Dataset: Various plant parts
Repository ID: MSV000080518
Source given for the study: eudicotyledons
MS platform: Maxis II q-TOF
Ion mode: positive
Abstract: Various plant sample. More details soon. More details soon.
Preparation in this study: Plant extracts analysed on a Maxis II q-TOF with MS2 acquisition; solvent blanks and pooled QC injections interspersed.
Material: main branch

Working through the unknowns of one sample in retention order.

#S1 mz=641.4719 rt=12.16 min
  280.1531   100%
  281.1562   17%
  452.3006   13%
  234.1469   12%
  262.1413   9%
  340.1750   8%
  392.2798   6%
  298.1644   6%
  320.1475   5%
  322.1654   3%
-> Tentative formulas, best first: C35H65N2O8+ (score 0.08, explains 96%). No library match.

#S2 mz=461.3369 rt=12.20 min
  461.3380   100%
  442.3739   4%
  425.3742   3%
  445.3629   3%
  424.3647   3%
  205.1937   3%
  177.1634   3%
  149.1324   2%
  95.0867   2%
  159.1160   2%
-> Tentative composition C30H46NaO2+. Another ion of the same compound would help confirm this.
Fragment ions: 95.0867 C7H11+; 149.1324 C11H17+; 177.1634 C13H21+; 461.3380 precursor

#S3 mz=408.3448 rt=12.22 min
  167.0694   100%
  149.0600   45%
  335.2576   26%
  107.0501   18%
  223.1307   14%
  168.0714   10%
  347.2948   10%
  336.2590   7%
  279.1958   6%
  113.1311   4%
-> Likely Octyl-3,5-di-tert-butyl-4-hydroxyhydrocinnamate, CCCCCCCCOC(=O)CCc1cc(C(C)(C)C)c(O)c(C(C)(C)C)c1 or a close isomer (C25H42O3, [M+NH4]+).
Fragment ions: 107.0501 C7H7O+; 149.0600 C9H9O2+; 167.0694 C9H11O3+; 223.1307 C13H19O3+; 279.1958 C17H27O3+; 335.2576 C21H35O3+ loss of C4H11N; 347.2948 C23H39O2+ loss of C2H7NO
Candidates for C25H42O3 [M+NH4]+, with the chance of each: Octyl-3,5-di-tert-butyl-4-hydroxyhydrocinnamate, CCCCCCCCOC(=O)CCc1cc(C(C)(C)C)c(O)c(C(C)(C)C)c1 (0.31); 2-ethylhexyl 3-(3,5-ditert-butyl-4-hydroxyphenyl)propanoate, CCCCC(CC)COC(=O)CCc1cc(C(C)(C)C)c(O)c(C(C)(C)C)c1 (0.09); CC(C)CCCCCOC(=O)CCc1cc(C(C)(C)C)c(O)c(C(C)(C)C)c1 (0.03); other (0.57)

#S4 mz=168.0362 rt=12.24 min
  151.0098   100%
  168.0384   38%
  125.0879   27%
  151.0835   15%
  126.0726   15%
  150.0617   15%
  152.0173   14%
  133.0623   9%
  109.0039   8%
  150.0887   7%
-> Losses from the precursor: NH3 to 151.0098. No confident formula. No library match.

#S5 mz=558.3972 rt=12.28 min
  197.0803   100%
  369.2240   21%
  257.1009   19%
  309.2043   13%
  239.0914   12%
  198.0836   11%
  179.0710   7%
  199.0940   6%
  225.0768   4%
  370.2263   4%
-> Tentative composition C30H56NO8+.
Fragment ions: 179.0710 C10H11O3+; 197.0803 C10H13O4+; 199.0940 C10H15O4+; 239.0914 C12H15O5+; 257.1009 C12H17O6+; 309.2043 C18H29O4+; 369.2240 C20H33O6+

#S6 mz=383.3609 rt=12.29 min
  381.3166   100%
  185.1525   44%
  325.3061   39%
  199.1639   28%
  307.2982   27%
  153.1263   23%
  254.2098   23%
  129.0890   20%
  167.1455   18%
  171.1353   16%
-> Ion formula C23H47N2O2+; adduct and structure open. Another ion of the same compound would help confirm this.

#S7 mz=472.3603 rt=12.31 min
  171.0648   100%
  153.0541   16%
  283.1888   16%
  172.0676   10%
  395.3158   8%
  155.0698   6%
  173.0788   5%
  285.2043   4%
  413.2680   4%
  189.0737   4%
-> Tentative composition C26H50NO6+.
Fragment ions: 153.0541 C8H9O3+; 155.0698 C8H11O3+; 171.0648 C8H11O4+; 173.0788 C8H13O4+; 283.1888 C16H27O4+; 285.2043 C16H29O4+; 395.3158 C24H43O4+ loss of C2H7NO2

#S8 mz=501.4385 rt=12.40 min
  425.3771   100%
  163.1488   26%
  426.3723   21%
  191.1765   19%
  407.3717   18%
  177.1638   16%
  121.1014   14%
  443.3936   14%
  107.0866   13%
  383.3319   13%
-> Fragments with one fitting formula: 163.1488 C12H19+, 121.1014 C9H13+, 107.0866 C8H11+. Tentative formulas, best first: C32H57N2O2+ (score 0.18, explains 80%). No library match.

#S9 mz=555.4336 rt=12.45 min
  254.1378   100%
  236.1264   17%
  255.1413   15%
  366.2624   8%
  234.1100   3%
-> Tentative composition C36H59O4+. A better scan would help confirm this. Some main peaks are unassigned, so the spectrum may be mixed.

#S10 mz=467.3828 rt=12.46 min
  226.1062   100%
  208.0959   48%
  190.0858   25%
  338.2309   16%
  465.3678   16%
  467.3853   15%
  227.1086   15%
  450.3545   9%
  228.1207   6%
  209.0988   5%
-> Tentative formulas, best first: C27H51N2O4+ (score 0.89, explains 83%). If C27H51N2O4+: fragment formulas: 450.3545 C27H48NO4+, 338.2309 C19H32NO4+, 228.1207 C11H18NO4+, 226.1062 C11H16NO4+, 208.0959 C11H14NO3+, 190.0858 C11H12NO2+. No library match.

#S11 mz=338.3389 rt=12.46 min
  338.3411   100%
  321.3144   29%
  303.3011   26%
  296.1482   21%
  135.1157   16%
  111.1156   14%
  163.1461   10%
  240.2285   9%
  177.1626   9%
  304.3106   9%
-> Likely the lipid FA 22:1 amide (C22H43NO, [M+H]+).
Fragment ions: 111.1156 C8H15+; 135.1157 C10H15+; 163.1461 C12H19+; 177.1626 C13H21+; 303.3011 C22H39+ loss of H2O + NH3; 321.3144 C22H41O+ loss of NH3; 338.3411 precursor

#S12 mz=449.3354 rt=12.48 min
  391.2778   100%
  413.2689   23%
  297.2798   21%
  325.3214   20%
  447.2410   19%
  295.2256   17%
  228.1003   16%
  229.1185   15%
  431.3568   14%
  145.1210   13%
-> Tentative composition C29H46NaO2+. Another ion of the same compound would help confirm this. Some main peaks are unassigned, so the spectrum may be mixed.

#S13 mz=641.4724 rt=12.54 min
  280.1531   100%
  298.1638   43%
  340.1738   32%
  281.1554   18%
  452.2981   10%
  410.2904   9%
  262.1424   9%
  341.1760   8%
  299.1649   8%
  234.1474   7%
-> Tentative composition C35H65N2O8+.
Fragment ions: 234.1474 C14H20NO2+; 262.1424 C15H20NO3+; 280.1531 C15H22NO4+; 298.1638 C15H24NO5+; 340.1738 C17H26NO6+; 410.2904 C23H40NO5+; 452.2981 C25H42NO6+

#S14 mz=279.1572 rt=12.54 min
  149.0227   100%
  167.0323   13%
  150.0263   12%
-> [M+H]+ of C16H22O4; a weak lead is MEHP, CCCCC(CC)COC(=O)c1ccccc1C(=O)O or something close to it. Class: Benzene and substituted derivatives.
Fragment ions: 149.0227 C8H5O3+; 167.0323 C8H7O4+
Candidates for C16H22O4 [M+H]+, with the chance of each: MEHP, CCCCC(CC)COC(=O)c1ccccc1C(=O)O (0.33); Octyl hydrogen phthalate, CCCCCCCCOC(=O)c1ccccc1C(=O)O (0.04); other (0.63)

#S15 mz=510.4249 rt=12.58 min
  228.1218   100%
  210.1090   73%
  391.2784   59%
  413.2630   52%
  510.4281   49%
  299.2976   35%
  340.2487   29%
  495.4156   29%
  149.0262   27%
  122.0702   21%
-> Tentative composition C29H56N3O4+. Another ion of the same compound would help confirm this.

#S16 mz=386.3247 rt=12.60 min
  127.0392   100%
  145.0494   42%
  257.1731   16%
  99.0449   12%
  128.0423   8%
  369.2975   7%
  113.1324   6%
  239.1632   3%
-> Ion C22H44NO4+, likely [M+NH4]+ of C22H40O4; structure open. Class: Fatty Acyls. A better scan would help confirm this.
Fragment ions: 99.0449 C5H7O2+; 113.1324 C8H17+; 127.0392 C6H7O3+; 145.0494 C6H9O4+; 257.1731 C14H25O4+; 369.2975 C22H41O4+ loss of NH3

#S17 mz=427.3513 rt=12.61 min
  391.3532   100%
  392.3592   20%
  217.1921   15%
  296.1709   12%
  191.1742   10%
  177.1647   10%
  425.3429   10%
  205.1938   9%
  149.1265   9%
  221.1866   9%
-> Fragments with one fitting formula: 149.1265 C6H17N2O2+. Tentative formulas, best first: C24H47N2O4+ (score 0.31, explains 72%). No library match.

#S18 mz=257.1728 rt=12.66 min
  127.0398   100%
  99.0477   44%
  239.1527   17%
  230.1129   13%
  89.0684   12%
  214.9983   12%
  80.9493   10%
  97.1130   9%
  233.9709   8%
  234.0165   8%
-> Ion formula C14H25O4+; adduct and structure open. A better scan would help confirm this.

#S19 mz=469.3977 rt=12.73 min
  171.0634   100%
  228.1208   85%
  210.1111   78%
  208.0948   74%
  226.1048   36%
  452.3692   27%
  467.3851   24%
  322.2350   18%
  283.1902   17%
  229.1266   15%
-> Losses from the precursor: NH3 to 452.3692. No confident formula. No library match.

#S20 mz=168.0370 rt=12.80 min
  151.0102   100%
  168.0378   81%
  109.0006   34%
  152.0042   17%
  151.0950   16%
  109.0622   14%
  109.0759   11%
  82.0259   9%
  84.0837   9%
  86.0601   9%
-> Losses from the precursor: NH3 to 151.0102. Tentative formulas, best first: C4H7N3NaO3+ (score 0.14, explains 26%). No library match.

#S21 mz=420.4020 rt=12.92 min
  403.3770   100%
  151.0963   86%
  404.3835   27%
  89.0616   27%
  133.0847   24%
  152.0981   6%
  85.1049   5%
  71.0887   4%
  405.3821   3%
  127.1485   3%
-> [M+NH4]+ of C24H50O4; a weak lead is 2-[2-(2-octadecoxyethoxy)ethoxy]ethanol, CCCCCCCCCCCCCCCCCCOCCOCCOCCO or something close to it.
Fragment ions: 151.0963 C6H15O4+; 403.3770 C24H51O4+ loss of NH3
Candidates for C24H50O4 [M+NH4]+, with the chance of each: 2-[2-(2-octadecoxyethoxy)ethoxy]ethanol, CCCCCCCCCCCCCCCCCCOCCOCCOCCO (0.51); CC(C)CCCCCCCCCCCCCCCOCCOCCOCCO (in silico) (0.03); other (0.46)

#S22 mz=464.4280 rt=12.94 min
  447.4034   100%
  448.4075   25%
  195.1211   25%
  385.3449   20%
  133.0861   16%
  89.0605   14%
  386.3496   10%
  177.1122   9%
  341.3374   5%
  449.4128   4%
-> [M+NH4]+ of C26H54O5; a weak lead is 2-[2-[2-(2-octadecoxyethoxy)ethoxy]ethoxy]ethanol, CCCCCCCCCCCCCCCCCCOCCOCCOCCOCCO or something close to it. Class: Organooxygen compounds.
Fragment ions: 195.1211 C8H19O5+; 447.4034 C26H55O5+ loss of NH3
Candidates for C26H54O5 [M+NH4]+, with the chance of each: 2-[2-[2-(2-octadecoxyethoxy)ethoxy]ethoxy]ethanol, CCCCCCCCCCCCCCCCCCOCCOCCOCCOCCO (0.54); other (0.46)

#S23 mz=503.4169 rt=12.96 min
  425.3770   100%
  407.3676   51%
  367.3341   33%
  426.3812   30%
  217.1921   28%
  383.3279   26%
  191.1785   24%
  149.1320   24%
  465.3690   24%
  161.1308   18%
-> Tentative formulas, best first: C31H55N2O3+ (score 0.15, explains 95%). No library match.

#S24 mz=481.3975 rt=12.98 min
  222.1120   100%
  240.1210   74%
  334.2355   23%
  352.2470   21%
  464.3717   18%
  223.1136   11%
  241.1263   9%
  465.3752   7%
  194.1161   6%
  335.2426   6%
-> Ion C28H53N2O4+, likely [M+NH4]+ of C28H49NO4; structure open.
Fragment ions: 194.1161 C11H16NO2+; 222.1120 C12H16NO3+; 240.1210 C12H18NO4+; 352.2470 C20H34NO4+; 464.3717 C28H50NO4+ loss of NH3

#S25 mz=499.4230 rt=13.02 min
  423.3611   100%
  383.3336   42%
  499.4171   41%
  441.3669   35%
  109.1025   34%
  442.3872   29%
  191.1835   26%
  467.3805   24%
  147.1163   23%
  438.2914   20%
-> Tentative composition C32H55N2O2+. Another ion of the same compound would help confirm this.
Fragment ions: 109.1025 C8H13+; 147.1163 C11H15+; 383.3336 C27H43O+; 423.3611 C30H47O+ loss of C2H8N2O; 441.3669 C30H49O2+ loss of C2H6N2

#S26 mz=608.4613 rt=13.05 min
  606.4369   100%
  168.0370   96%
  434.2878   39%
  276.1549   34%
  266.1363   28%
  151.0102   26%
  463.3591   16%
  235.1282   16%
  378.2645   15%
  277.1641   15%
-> Tentative composition C34H62N3O6+. Another ion of the same compound would help confirm this.
Fragment ions: 235.1282 C9H19N2O5+; 276.1549 C11H22N3O5+; 277.1641 C13H25O6+; 378.2645 C22H36NO4+; 434.2878 C25H40NO5+; 463.3591 C32H47O2+

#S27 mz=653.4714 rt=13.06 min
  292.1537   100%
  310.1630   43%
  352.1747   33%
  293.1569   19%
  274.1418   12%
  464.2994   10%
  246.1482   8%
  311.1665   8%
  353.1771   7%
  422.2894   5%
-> Ion C36H65N2O8+, likely [M+NH4]+ of C36H61NO8; structure open.
Fragment ions: 246.1482 C15H20NO2+; 274.1418 C16H20NO3+; 292.1537 C16H22NO4+; 310.1630 C16H24NO5+; 352.1747 C18H26NO6+; 422.2894 C24H40NO5+; 464.2994 C26H42NO6+

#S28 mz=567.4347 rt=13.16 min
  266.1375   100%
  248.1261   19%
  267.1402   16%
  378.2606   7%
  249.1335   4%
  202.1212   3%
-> Ion C32H59N2O6+, likely [M+NH4]+ of C32H55NO6; structure open.
Fragment ions: 248.1261 C14H18NO3+; 266.1375 C14H20NO4+; 378.2606 C22H36NO4+

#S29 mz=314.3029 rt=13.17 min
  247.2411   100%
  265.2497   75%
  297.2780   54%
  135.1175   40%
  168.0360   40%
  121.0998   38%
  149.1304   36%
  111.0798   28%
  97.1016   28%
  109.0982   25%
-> Ion C19H40NO2+, likely [M+NH4]+ of C19H36O2; structure open. Class: Fatty Acyls.
Fragment ions: 97.1016 C7H13+; 111.0798 C7H11O+; 121.0998 C9H13+; 135.1175 C10H15+; 149.1304 C11H17+; 247.2411 C18H31+ loss of CH9NO2; 265.2497 C18H33O+ loss of CH7NO; 297.2780 C19H37O2+ loss of NH3

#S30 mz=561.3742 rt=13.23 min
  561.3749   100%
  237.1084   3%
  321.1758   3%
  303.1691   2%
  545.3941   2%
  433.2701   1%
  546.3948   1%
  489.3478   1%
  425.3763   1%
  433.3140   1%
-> Tentative composition C31H54NaO7+. Another ion of the same compound would help confirm this.

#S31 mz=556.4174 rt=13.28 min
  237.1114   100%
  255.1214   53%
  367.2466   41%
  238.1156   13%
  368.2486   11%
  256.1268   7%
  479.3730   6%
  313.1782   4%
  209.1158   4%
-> Ion C31H58NO7+, likely [M+NH4]+ of C31H54O7; structure open.
Fragment ions: 237.1114 C13H17O4+; 255.1214 C13H19O5+; 367.2466 C21H35O5+; 479.3730 C29H51O5+ loss of C2H7NO2

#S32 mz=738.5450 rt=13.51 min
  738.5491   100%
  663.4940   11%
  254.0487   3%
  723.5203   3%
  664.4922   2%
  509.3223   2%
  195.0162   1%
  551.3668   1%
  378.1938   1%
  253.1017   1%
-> Ion formula C40H77NNaO9+; adduct and structure open. Another ion of the same compound would help confirm this.

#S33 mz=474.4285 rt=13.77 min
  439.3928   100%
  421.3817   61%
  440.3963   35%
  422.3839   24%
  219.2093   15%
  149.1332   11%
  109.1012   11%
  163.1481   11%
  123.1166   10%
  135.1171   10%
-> Losses from the precursor: H2O + NH3 to 439.3928. Tentative formulas, best first: C31H56NO2+ (score 0.65, explains 90%). The first would be C31H55NO2 as [M+H]+. If C31H56NO2+: fragment formulas: 439.3928 C31H51O+, 421.3817 C31H49+, 219.2093 C16H27+, 163.1481 C12H19+, 149.1332 C11H17+, 135.1171 C10H15+, 123.1166 C9H15+, 109.1012 C8H13+. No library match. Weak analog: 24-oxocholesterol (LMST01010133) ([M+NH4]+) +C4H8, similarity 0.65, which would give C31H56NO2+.

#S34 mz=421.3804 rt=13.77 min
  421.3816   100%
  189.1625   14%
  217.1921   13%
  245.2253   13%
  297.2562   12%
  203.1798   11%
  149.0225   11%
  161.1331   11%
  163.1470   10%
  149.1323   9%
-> Tentative composition C31H49+.
Fragment ions: 149.1323 C11H17+; 161.1331 C12H17+; 163.1470 C12H19+; 189.1625 C14H21+; 203.1798 C15H23+; 217.1921 C16H25+; 245.2253 C18H29+; 297.2562 C22H33+; 421.3816 precursor
